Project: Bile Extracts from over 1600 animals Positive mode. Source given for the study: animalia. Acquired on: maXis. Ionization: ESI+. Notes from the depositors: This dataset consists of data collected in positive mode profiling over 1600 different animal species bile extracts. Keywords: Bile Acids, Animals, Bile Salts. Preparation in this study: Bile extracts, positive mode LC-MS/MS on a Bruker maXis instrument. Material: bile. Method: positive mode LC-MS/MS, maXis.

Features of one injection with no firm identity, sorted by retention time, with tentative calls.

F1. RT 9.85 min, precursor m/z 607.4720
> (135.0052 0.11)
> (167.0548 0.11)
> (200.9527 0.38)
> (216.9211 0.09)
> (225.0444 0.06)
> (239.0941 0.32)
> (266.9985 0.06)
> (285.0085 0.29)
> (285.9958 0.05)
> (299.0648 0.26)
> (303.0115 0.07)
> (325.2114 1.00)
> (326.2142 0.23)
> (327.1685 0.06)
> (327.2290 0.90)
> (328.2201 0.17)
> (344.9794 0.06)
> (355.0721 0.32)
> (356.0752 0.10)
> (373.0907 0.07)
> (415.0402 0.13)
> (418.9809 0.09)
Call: C38H64NaO4+; most likely C38H64O4 as [M+Na]+. No structure assigned.

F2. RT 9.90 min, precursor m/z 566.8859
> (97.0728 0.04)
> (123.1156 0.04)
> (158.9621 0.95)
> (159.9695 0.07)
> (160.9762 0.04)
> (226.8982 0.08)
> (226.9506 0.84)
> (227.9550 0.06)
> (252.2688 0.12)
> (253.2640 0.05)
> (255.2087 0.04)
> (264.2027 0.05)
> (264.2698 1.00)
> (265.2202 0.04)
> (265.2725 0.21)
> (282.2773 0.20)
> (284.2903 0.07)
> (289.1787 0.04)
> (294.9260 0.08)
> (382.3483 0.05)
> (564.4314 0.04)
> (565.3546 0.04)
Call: Probably not a sample metabolite as such: salt cluster ion, C8O8F12Na5+. A better scan would help confirm this.

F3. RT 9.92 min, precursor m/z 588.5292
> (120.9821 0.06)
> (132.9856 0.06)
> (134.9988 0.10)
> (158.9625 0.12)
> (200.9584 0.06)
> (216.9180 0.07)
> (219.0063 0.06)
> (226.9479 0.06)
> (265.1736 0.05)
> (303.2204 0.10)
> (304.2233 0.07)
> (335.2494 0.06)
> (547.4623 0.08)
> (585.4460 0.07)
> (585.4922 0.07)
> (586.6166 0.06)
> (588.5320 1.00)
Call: Composition C36H71NNaO3+; not identified further. This ion alone may not settle the call.

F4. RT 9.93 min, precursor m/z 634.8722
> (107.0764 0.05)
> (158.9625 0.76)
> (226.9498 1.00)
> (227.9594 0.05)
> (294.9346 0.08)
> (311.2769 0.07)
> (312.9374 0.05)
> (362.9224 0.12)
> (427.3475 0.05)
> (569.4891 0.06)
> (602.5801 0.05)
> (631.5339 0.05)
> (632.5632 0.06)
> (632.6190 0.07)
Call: Reads as inorganic or metal-containing ion.

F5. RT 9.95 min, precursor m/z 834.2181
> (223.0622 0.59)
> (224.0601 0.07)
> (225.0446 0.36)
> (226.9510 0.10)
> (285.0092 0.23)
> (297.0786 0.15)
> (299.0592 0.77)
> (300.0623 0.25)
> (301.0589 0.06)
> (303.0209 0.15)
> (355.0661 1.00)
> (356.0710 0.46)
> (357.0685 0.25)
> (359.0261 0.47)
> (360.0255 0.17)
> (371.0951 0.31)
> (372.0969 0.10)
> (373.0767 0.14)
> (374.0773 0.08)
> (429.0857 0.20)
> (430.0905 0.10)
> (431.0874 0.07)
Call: Reads as siloxane background ion.

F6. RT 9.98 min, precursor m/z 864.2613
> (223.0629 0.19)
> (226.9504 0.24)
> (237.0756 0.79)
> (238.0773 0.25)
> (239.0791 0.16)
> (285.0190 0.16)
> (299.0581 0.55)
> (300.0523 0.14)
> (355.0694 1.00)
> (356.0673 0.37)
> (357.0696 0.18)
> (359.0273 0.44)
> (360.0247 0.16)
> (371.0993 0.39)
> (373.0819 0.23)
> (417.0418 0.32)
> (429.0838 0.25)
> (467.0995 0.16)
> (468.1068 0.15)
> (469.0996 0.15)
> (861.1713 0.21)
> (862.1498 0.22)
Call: Reads as siloxane background ion.

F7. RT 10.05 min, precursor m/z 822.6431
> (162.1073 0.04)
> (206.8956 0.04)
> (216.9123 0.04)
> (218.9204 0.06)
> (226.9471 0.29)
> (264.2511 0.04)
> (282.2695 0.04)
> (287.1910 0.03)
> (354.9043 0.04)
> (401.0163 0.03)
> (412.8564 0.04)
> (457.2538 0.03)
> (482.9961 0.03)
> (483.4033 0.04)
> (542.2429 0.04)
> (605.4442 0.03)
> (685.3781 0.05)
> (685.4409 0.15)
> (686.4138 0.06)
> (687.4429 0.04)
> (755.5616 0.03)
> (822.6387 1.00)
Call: Tentative composition C46H89NNaO9+. A better scan would help confirm this.

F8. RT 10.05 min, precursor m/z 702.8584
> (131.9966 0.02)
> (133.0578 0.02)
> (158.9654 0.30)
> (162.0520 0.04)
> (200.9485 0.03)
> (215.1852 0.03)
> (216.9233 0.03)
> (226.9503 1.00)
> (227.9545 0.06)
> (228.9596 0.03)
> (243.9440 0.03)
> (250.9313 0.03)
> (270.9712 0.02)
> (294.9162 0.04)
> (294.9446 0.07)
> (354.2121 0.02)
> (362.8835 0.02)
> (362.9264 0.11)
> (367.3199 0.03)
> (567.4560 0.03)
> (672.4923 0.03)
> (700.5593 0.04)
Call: Probably not a sample metabolite as such: salt cluster ion, C7H14O21P2Na9+. A better scan would help confirm this.
